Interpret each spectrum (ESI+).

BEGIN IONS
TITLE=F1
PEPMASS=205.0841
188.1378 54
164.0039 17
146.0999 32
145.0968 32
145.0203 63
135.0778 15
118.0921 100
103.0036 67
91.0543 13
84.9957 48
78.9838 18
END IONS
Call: Small ions: 103.0036 C3H3O4+, 91.0543 C7H7+. Retention 1.0 min.

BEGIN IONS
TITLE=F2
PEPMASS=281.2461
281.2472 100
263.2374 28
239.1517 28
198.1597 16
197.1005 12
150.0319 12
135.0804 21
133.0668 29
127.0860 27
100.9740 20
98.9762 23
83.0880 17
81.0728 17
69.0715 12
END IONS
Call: Composition C18H33O2+; not identified further. This scan alone may not settle the call. Retention 1.0 min.

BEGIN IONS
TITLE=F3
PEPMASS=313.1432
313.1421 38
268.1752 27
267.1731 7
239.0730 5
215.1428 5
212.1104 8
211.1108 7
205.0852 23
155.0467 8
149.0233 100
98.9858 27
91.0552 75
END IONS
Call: [M+H]+ of C19H20O4; probably Benzyl butyl phthalate, CCCCOC(=O)c1ccccc1C(=O)OCc1ccccc1 or a near isomer. Confidence 0.89. Retention 1.0 min.
Annotated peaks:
313.1421 = C19H21O4+ (precursor)
215.1428 = C15H19O+ loss of C4H2O3
211.1108 = C15H15O+ loss of C4H6O3
205.0852 = C12H13O3+ loss of C7H8O
149.0233 = C8H5O3+ loss of C11H16O
91.0552 = C7H7+
Possible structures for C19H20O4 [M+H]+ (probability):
Benzyl butyl phthalate, CCCCOC(=O)c1ccccc1C(=O)OCc1ccccc1 (0.89)
not listed (0.11)

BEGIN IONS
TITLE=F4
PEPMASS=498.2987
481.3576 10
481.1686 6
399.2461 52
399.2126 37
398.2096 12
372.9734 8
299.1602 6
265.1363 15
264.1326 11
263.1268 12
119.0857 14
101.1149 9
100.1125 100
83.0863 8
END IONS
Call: Small ions: 119.0857 C9H11+, 100.1125 C6H14N+, 83.0863 C6H11+. Retention 1.0 min.

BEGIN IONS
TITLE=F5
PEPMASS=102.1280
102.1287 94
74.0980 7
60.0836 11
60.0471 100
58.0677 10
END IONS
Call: Tentative composition C6H16N+. Retention 1.0 min.

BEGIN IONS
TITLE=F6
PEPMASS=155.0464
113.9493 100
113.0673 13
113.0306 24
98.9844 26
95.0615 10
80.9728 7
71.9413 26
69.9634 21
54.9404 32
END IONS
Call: Likely inorganic or metal-containing ion. Possibly formed in the source. Confidence 0.80. Retention 1.0 min.

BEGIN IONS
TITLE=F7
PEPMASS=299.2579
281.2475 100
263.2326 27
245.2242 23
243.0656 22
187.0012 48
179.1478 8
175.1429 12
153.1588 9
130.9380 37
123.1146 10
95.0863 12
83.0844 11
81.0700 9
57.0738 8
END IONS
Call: Losses from the precursor: H2O to 281.2475. Small ions: 95.0863 C7H11+, 83.0844 C6H11+, 81.0700 C6H9+. Retention 1.0 min.

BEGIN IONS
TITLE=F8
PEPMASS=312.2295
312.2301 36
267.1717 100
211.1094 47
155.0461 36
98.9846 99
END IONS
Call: C14H35NO4P+; most likely C14H31O4P as [M+NH4]+. No structure assigned. Class: Organic phosphoric acids and derivatives. Confidence 0.71. Retention 1.0 min.
Annotated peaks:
312.2301 = C14H35NO4P+ (precursor)
267.1717 = C12H28O4P+ loss of C2H7N
211.1094 = C8H20O4P+ loss of C6H15N
155.0461 = C4H12O4P+ loss of C10H23N
98.9846 = H4O4P+
Possible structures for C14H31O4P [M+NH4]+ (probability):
dibutyl hexyl phosphate, CCCCCCOP(=O)(OCCCC)OCCCC (0.11)
butyl ethyl octyl phosphate, CCCCCCCCOP(=O)(OCC)OCCCC (0.04)
not listed (0.85)

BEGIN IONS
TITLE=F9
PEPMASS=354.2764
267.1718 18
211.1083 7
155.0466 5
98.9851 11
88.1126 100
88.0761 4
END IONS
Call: Small ions: 88.1126 C5H14N+. Ranked ion formulas (unconfirmed): C19H36N3O3+ 0.13. Retention 1.0 min.

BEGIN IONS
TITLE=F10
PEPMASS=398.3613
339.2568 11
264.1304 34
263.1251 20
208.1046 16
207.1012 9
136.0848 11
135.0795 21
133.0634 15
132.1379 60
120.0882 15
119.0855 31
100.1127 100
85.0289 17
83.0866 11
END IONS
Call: Tentative composition C24H48NO3+. This scan alone may not settle the call. Confidence 0.87. Retention 1.1 min.
Annotated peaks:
135.0795 = C9H11O+
132.1379 = C7H18NO+
119.0855 = C9H11+
100.1127 = C6H14N+
85.0289 = C4H5O2+
83.0866 = C6H11+

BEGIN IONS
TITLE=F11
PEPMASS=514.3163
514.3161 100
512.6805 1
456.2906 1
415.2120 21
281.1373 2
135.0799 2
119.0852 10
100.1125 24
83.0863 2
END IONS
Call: Tentative composition C30H44NO6+. This scan alone may not settle the call. Confidence 0.79. Retention 1.1 min.
Annotated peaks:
514.3161 = C30H44NO6+ (precursor)
415.2120 = C24H31O6+ loss of C6H13N
281.1373 = C15H21O5+
135.0799 = C9H11O+
119.0852 = C9H11+
100.1125 = C6H14N+
83.0863 = C6H11+

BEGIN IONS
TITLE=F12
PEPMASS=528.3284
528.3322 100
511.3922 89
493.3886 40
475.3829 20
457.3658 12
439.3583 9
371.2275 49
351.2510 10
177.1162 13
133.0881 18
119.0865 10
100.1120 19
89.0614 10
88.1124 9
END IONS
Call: Small ions: 119.0865 C9H11+, 100.1120 C6H14N+, 88.1124 C5H14N+. Retention 1.1 min.

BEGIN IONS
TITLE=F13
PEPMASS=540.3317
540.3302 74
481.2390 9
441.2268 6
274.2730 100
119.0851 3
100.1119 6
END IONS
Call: Small ions: 100.1119 C6H14N+. Ranked ion formulas (unconfirmed): C32H46NO6+ 0.37. Retention 1.1 min.

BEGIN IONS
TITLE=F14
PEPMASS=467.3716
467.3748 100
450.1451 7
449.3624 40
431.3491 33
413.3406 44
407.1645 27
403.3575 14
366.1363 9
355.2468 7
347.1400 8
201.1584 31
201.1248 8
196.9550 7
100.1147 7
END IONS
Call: Tentative composition C28H51O5+. This scan alone may not settle the call. Retention 1.1 min.

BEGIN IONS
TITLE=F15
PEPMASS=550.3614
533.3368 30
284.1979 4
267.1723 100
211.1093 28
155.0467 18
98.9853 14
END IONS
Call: Losses from the precursor: NH3 to 533.3368. Ranked ion formulas (unconfirmed): C26H53N3O7P+ 0.14. Retention 1.1 min.

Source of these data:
Organism or sample type: Homo sapiens
Study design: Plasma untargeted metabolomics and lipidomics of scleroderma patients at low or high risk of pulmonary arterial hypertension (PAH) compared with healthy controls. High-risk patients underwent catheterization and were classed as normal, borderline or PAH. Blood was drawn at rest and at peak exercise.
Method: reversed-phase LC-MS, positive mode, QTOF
Material: plasma
Treatment: rest
Clinical group: scleroderma, high risk, borderline pulmonary pressures
Project: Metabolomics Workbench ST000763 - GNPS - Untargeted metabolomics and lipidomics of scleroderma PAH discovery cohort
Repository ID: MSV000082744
